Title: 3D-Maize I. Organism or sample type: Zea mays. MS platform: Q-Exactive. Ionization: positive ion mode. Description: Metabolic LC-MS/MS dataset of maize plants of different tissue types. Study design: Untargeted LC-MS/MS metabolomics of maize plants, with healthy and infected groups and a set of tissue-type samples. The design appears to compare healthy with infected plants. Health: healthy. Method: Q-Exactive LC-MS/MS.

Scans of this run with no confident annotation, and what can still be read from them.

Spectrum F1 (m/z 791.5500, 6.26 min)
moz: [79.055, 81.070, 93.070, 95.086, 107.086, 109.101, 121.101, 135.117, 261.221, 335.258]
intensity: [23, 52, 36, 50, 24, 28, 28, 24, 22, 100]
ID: By mass alone: 135.117 C10H15+, 109.101 C8H13+, 107.086 C8H11+, 95.086 C7H11+, 93.070 C7H9+, 81.070 C6H9+, 79.055 C6H7+.

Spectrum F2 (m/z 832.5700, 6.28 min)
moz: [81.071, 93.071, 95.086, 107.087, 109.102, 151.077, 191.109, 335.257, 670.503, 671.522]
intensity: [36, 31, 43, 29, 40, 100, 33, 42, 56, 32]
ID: By mass alone: 109.102 C8H13+, 95.086 C7H11+, 81.071 C6H9+.

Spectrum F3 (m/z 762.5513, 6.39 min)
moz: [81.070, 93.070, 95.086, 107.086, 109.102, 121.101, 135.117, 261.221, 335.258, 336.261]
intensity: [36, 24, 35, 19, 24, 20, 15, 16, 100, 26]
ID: By mass alone: 135.117 C10H15+, 109.102 C8H13+, 107.086 C8H11+, 95.086 C7H11+, 93.070 C7H9+, 81.070 C6H9+.

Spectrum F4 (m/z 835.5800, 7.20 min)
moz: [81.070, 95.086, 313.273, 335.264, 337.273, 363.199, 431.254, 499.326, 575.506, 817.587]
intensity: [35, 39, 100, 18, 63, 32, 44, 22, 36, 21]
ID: By mass alone: 95.086 C7H11+, 81.070 C6H9+.

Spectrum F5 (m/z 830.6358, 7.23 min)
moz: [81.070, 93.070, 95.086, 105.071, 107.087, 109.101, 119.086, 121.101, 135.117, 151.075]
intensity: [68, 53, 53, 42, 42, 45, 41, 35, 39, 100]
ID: By mass alone: 135.117 C10H15+, 119.086 C9H11+, 109.101 C8H13+, 95.086 C7H11+, 93.070 C7H9+, 81.070 C6H9+.

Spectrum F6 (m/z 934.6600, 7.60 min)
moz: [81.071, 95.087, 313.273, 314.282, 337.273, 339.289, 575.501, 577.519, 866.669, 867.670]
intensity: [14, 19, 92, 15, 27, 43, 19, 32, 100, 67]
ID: Not annotated.

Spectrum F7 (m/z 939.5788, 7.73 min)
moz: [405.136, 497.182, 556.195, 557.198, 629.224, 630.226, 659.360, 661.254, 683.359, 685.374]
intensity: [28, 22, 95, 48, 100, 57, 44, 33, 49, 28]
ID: Not annotated.
